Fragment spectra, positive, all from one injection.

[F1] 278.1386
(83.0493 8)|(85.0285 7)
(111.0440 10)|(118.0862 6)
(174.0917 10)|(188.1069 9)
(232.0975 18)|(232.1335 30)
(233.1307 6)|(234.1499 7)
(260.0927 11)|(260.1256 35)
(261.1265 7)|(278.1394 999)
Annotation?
Best ion formula, uncertain: C15H20NO4+. tR 1.5 min.
Assigned peaks: m/z 83.0493 C5H7O+ (C10H13NO3 lost); m/z 85.0285 C4H5O2+ (C11H15NO2 lost); m/z 111.0440 C6H7O2+ (C9H13NO2 lost); m/z 118.0862 C5H12NO2+ (C10H8O2 lost); m/z 174.0917 C11H12NO+ (C4H8O3 lost); m/z 188.1069 C12H14NO+ (C3H6O3 lost); m/z 232.0975 C13H14NO3+ (C2H6O lost); m/z 232.1335 C14H18NO2+ (CH2O2 lost); m/z 234.1499 C14H20NO2+ (CO2 lost); m/z 278.1394 C15H20NO4+ (precursor)

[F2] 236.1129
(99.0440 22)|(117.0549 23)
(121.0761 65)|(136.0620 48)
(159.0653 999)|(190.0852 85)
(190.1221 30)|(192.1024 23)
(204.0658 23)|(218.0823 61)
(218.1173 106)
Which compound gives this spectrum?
Likely triacetin, CC(=O)OCC(COC(C)=O)OC(C)=O (C9H14O6, [M+NH4]+). tR 1.7 min.
Assigned peaks: m/z 159.0653 C7H11O4+ (C2H7NO2 lost)
Structure candidates for C9H14O6 [M+NH4]+, most likely first: triacetin, CC(=O)OCC(COC(C)=O)OC(C)=O (0.81); 1,1-diacetyloxypropan-2-yl acetate, CC(=O)OC(C)C(OC(C)=O)OC(C)=O (0.04); none of these (0.15)

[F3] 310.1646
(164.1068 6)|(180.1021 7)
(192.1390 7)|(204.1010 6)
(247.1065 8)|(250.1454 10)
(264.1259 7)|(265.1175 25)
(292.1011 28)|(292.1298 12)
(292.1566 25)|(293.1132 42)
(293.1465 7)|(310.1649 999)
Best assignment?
Reads as metal adduct ion. tR 1.6 min.

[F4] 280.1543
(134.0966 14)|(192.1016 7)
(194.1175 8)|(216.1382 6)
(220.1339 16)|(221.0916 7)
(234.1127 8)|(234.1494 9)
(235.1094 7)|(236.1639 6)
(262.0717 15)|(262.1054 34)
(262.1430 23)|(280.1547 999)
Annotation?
Ion formula C15H22NO4+; adduct and structure open. tR 1.5 min.
Assigned peaks: m/z 134.0966 C9H12N+ (C6H10O4 lost); m/z 192.1016 C11H14NO2+ (C4H8O2 lost); m/z 194.1175 C11H16NO2+ (C4H6O2 lost); m/z 216.1382 C14H18NO+ (CH2O2 + H2O lost); m/z 220.1339 C13H18NO2+ (C2H4O2 lost); m/z 234.1127 C13H16NO3+ (C2H6O lost); m/z 234.1494 C14H20NO2+ (CH2O2 lost); m/z 236.1639 C14H22NO2+ (CO2 lost); m/z 262.1430 C15H20NO3+ (H2O lost); m/z 280.1547 C15H22NO4+ (precursor)

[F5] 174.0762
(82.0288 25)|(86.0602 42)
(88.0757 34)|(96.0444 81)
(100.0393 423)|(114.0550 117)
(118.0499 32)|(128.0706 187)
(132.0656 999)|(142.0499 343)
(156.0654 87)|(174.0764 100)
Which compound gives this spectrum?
C7H12NO4+; most likely C7H11NO4 as [M+H]+. No structure assigned. tR 1.5 min.
Assigned peaks: m/z 86.0602 C4H8NO+ (C3H4O3 lost); m/z 96.0444 C5H6NO+ (C2H6O3 lost); m/z 100.0393 C4H6NO2+ (C3H6O2 lost); m/z 114.0550 C5H8NO2+ (C2H4O2 lost); m/z 128.0706 C6H10NO2+ (CH2O2 lost); m/z 132.0656 C5H10NO3+ (C2H2O lost); m/z 142.0499 C6H8NO3+ (CH4O lost); m/z 156.0654 C7H10NO3+ (H2O lost); m/z 174.0764 C7H12NO4+ (precursor)

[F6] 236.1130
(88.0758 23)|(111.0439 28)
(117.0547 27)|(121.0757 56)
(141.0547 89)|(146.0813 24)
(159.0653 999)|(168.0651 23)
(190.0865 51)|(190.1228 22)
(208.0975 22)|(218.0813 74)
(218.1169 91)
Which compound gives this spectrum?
Likely triacetin, CC(=O)OCC(COC(C)=O)OC(C)=O (C9H14O6, [M+NH4]+). tR 1.6 min.
Assigned peaks: m/z 141.0547 C7H9O3+ (C2H9NO3 lost); m/z 159.0653 C7H11O4+ (C2H7NO2 lost)
Structure candidates for C9H14O6 [M+NH4]+, most likely first: triacetin, CC(=O)OCC(COC(C)=O)OC(C)=O (0.80); 1,1-diacetyloxypropan-2-yl acetate, CC(=O)OC(C)C(OC(C)=O)OC(C)=O (0.04); none of these (0.16)

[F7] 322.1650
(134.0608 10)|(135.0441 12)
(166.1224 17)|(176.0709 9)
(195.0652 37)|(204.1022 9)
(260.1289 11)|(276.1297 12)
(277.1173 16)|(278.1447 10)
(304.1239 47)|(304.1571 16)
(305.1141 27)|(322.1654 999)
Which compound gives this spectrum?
Best ion formula, uncertain: C17H24NO5+. A better scan would help confirm this. tR 1.4 min.

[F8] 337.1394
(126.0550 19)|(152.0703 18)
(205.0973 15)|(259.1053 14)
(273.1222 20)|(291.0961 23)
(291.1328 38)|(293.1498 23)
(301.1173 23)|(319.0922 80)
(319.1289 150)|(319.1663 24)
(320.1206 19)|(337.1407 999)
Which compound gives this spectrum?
C16H21N2O6+; most likely C16H20N2O6 as [M+H]+. No structure assigned. tR 1.5 min.
Assigned peaks: m/z 126.0550 C6H8NO2+; m/z 152.0703 C8H10NO2+ (C8H11NO4 lost); m/z 205.0973 C11H13N2O2+ (C5H8O4 lost); m/z 291.1328 C15H19N2O4+ (CH2O2 lost); m/z 293.1498 C15H21N2O4+ (CO2 lost); m/z 301.1173 C16H17N2O4+ (2 H2O lost); m/z 319.1289 C16H19N2O5+ (H2O lost); m/z 337.1407 C16H21N2O6+ (precursor)

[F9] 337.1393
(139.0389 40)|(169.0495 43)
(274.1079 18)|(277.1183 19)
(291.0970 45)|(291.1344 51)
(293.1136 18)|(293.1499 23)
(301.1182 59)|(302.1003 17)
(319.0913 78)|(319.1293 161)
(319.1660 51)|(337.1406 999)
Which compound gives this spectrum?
C16H21N2O6+; most likely C16H20N2O6 as [M+H]+. No structure assigned. tR 1.8 min.
Assigned peaks: m/z 139.0389 C7H7O3+ (C9H14N2O3 lost); m/z 169.0495 C8H9O4+ (C8H12N2O2 lost); m/z 274.1079 C15H16NO4+ (CH5NO2 lost); m/z 277.1183 C14H17N2O4+ (C2H4O2 lost); m/z 291.0970 C14H15N2O5+ (C2H6O lost); m/z 291.1344 C15H19N2O4+ (CH2O2 lost); m/z 293.1136 C14H17N2O5+ (C2H4O lost); m/z 293.1499 C15H21N2O4+ (CO2 lost); m/z 301.1182 C16H17N2O4+ (2 H2O lost); m/z 319.1293 C16H19N2O5+ (H2O lost); m/z 337.1406 C16H21N2O6+ (precursor)

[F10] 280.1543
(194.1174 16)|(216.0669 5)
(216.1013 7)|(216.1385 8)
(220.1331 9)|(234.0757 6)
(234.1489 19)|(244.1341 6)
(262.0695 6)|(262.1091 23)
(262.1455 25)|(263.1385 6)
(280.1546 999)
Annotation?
Ion formula C15H22NO4+; adduct and structure open. A better scan would help confirm this. tR 1.4 min.

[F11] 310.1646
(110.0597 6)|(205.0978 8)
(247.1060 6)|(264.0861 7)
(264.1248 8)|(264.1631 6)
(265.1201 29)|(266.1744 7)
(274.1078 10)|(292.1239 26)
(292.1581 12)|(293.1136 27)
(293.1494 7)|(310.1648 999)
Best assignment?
Best ion formula, uncertain: C16H24NO5+. This ion alone may not settle the call. tR 1.5 min.

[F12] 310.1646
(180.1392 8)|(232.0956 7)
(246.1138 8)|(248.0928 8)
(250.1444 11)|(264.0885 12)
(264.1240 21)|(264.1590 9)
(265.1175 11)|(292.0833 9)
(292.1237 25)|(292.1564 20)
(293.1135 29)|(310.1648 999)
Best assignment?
Best ion formula, uncertain: C16H24NO5+. This ion alone may not settle the call. tR 1.4 min.

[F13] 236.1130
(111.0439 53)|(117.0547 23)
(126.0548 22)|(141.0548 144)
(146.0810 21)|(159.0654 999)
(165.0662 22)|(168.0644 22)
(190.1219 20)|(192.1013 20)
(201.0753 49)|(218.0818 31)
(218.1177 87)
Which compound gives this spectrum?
Likely triacetin, CC(=O)OCC(COC(C)=O)OC(C)=O (C9H14O6, [M+NH4]+). tR 1.4 min.
Assigned peaks: m/z 111.0439 C6H7O2+ (C3H11NO4 lost); m/z 141.0548 C7H9O3+ (C2H9NO3 lost); m/z 159.0654 C7H11O4+ (C2H7NO2 lost); m/z 201.0753 C9H13O5+ (H2O + NH3 lost)
Structure candidates for C9H14O6 [M+NH4]+, most likely first: triacetin, CC(=O)OCC(COC(C)=O)OC(C)=O (0.79); 1,1-diacetyloxypropan-2-yl acetate, CC(=O)OC(C)C(OC(C)=O)OC(C)=O (0.04); none of these (0.17)

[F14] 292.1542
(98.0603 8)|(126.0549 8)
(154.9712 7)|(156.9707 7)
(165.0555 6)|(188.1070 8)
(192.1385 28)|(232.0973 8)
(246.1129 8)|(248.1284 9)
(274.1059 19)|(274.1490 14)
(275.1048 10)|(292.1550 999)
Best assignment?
Best ion formula, uncertain: C16H22NO4+. tR 1.4 min.
Assigned peaks: m/z 98.0603 C5H8NO+ (C11H14O3 lost); m/z 126.0549 C6H8NO2+ (C10H14O2 lost); m/z 165.0555 C9H9O3+ (C7H13NO lost); m/z 188.1070 C12H14NO+ (C4H8O3 lost); m/z 192.1385 C12H18NO+ (C4H4O3 lost); m/z 232.0973 C13H14NO3+ (C3H8O lost); m/z 246.1129 C14H16NO3+ (C2H6O lost); m/z 248.1284 C14H18NO3+ (C2H4O lost); m/z 292.1550 C16H22NO4+ (precursor)

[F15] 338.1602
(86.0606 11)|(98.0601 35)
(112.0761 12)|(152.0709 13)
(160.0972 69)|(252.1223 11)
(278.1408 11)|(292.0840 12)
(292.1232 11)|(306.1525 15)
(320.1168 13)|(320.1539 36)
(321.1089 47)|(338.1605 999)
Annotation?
Best ion formula, uncertain: C17H24NO6+. tR 1.4 min.
Assigned peaks: m/z 86.0606 C4H8NO+; m/z 98.0601 C5H8NO+; m/z 112.0761 C6H10NO+; m/z 152.0709 C8H10NO2+ (C9H14O4 lost); m/z 160.0972 C7H14NO3+ (C10H10O3 lost); m/z 252.1223 C13H18NO4+ (C4H6O2 lost); m/z 338.1605 C17H24NO6+ (precursor)
Structure candidates for C17H23NO6 [M+H]+, most likely first: CC(=O)NC1C(Oc2ccccc2)OC2COC(C)(C)OC2C1O (0.30); COC(=O)C1CCN(C(=O)Cc2ccc(OC)c(OC)c2)CC1O (in silico) (0.04); none of these (0.66)

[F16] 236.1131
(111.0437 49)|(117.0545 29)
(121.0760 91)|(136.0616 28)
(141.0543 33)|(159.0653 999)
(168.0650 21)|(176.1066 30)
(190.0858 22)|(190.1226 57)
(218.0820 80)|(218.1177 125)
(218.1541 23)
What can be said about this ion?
Likely triacetin, CC(=O)OCC(COC(C)=O)OC(C)=O (C9H14O6, [M+NH4]+). tR 1.7 min.
Assigned peaks: m/z 111.0437 C6H7O2+ (C3H11NO4 lost); m/z 159.0653 C7H11O4+ (C2H7NO2 lost)
Structure candidates for C9H14O6 [M+NH4]+, most likely first: triacetin, CC(=O)OCC(COC(C)=O)OC(C)=O (0.80); 1,1-diacetyloxypropan-2-yl acetate, CC(=O)OC(C)C(OC(C)=O)OC(C)=O (0.04); none of these (0.16)

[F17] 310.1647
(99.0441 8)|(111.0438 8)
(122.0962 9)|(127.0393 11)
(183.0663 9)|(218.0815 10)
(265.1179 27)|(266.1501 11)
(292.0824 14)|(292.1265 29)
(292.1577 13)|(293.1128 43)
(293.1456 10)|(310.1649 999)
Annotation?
Best ion formula, uncertain: C16H24NO5+. This ion alone may not settle the call. tR 1.3 min.

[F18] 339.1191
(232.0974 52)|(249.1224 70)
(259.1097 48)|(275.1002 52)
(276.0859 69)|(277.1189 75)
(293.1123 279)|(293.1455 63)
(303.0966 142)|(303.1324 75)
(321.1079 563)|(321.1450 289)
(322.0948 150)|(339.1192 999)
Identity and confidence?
C15H19N2O7+; most likely C15H18N2O7 as [M+H]+. No structure assigned. tR 1.5 min.
Assigned peaks: m/z 232.0974 C13H14NO3+ (C2H5NO4 lost); m/z 249.1224 C13H17N2O3+ (C2H2O4 lost); m/z 276.0859 C14H14NO5+ (CH5NO2 lost); m/z 277.1189 C14H17N2O4+ (CH2O3 lost); m/z 293.1123 C14H17N2O5+ (CH2O2 lost); m/z 303.0966 C15H15N2O5+ (2 H2O lost); m/z 321.1079 C15H17N2O6+ (H2O lost); m/z 339.1192 C15H19N2O7+ (precursor)

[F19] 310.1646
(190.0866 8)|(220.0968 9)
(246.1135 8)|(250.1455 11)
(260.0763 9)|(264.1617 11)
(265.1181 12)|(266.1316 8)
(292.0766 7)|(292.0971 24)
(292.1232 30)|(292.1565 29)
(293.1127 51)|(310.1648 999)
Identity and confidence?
Reads as metal adduct ion. tR 1.7 min.

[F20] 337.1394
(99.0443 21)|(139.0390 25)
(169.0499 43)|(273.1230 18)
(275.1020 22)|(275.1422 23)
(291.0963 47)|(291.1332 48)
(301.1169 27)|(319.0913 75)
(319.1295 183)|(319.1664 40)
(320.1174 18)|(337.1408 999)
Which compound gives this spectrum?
C16H21N2O6+; most likely C16H20N2O6 as [M+H]+. No structure assigned. tR 1.7 min.
Assigned peaks: m/z 99.0443 C5H7O2+; m/z 139.0390 C7H7O3+ (C9H14N2O3 lost); m/z 169.0499 C8H9O4+ (C8H12N2O2 lost); m/z 273.1230 C15H17N2O3+ (CH2O2 + H2O lost); m/z 275.1020 C14H15N2O4+ (C2H6O2 lost); m/z 291.1332 C15H19N2O4+ (CH2O2 lost); m/z 319.1295 C16H19N2O5+ (H2O lost); m/z 337.1408 C16H21N2O6+ (precursor)

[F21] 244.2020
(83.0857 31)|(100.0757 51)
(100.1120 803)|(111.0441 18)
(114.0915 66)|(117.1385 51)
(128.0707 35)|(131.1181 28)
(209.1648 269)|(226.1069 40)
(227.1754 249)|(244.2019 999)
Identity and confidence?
[M+H]+ of C12H25N3O2; best candidate, uncertain: N'-(6-aminohexyl)hexanediamide, NCCCCCCNC(=O)CCCCC(N)=O. tR 1.3 min.
Assigned peaks: m/z 100.0757 C5H10NO+ (C7H16N2O lost); m/z 100.1120 C6H14N+ (C6H12N2O2 lost); m/z 114.0915 C6H12NO+ (C6H14N2O lost); m/z 117.1385 C6H17N2+ (C6H9NO2 lost); m/z 128.0707 C6H10NO2+ (C6H16N2 lost); m/z 209.1648 C12H21N2O+ (H2O + NH3 lost); m/z 227.1754 C12H23N2O2+ (NH3 lost); m/z 244.2019 C12H26N3O2+ (precursor)
Structure candidates for C12H25N3O2 [M+H]+, most likely first: N'-(6-aminohexyl)hexanediamide, NCCCCCCNC(=O)CCCCC(N)=O (0.52); none of these (0.48)

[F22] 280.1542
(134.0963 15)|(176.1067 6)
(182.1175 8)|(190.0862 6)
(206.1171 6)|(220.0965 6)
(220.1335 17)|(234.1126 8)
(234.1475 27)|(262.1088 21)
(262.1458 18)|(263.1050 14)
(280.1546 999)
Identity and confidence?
Ion formula C15H22NO4+; adduct and structure open. tR 1.7 min.

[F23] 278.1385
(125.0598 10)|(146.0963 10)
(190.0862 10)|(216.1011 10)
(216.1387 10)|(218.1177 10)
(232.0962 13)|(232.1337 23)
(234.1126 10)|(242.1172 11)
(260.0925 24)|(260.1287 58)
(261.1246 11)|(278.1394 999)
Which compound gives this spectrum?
Probably not a sample metabolite as such: calcium adduct ion, CaC12H25NO2Na+. tR 1.7 min.

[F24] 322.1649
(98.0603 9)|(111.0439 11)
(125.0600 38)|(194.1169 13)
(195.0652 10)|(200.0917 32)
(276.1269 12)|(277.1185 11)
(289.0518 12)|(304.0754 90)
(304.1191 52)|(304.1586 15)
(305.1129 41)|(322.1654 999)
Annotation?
Best ion formula, uncertain: C17H24NO5+. A better scan would help confirm this. tR 1.7 min.

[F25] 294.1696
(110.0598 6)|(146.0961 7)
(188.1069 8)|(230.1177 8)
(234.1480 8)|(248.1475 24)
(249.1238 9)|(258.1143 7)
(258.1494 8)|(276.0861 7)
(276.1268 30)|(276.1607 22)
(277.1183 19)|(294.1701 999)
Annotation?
Best ion formula, uncertain: C16H24NO4+. tR 1.8 min.

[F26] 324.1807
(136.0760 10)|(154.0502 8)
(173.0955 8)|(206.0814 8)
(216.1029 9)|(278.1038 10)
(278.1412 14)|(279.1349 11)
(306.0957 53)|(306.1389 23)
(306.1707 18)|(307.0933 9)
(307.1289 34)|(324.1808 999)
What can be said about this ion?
Best ion formula, uncertain: C17H26NO5+. A better scan would help confirm this. tR 1.6 min.

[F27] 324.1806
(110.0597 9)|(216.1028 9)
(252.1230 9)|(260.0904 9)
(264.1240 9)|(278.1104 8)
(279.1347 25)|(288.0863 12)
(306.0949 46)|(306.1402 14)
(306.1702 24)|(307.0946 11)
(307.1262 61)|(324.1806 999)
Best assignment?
Best ion formula, uncertain: C17H26NO5+. A better scan would help confirm this. tR 1.7 min.

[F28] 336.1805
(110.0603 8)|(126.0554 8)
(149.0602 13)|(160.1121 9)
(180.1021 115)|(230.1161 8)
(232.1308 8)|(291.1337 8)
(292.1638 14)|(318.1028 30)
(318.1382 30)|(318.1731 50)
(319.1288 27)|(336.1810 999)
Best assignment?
Best ion formula, uncertain: C18H26NO5+. A better scan would help confirm this. tR 1.6 min.

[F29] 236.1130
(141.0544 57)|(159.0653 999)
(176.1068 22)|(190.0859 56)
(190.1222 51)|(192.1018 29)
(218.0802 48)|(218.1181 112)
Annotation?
Likely triacetin, CC(=O)OCC(COC(C)=O)OC(C)=O (C9H14O6, [M+NH4]+). tR 1.3 min.
Assigned peaks: m/z 141.0544 C7H9O3+ (C2H9NO3 lost); m/z 159.0653 C7H11O4+ (C2H7NO2 lost)
Structure candidates for C9H14O6 [M+NH4]+, most likely first: triacetin, CC(=O)OCC(COC(C)=O)OC(C)=O (0.81); 1,1-diacetyloxypropan-2-yl acetate, CC(=O)OC(C)C(OC(C)=O)OC(C)=O (0.04); none of these (0.15)

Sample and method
Source given for the study: environmental samples
Instrument: Q Exactive
This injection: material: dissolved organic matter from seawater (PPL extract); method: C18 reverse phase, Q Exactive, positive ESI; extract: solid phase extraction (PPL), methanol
Project: Lab ETNP 2017 and 2018
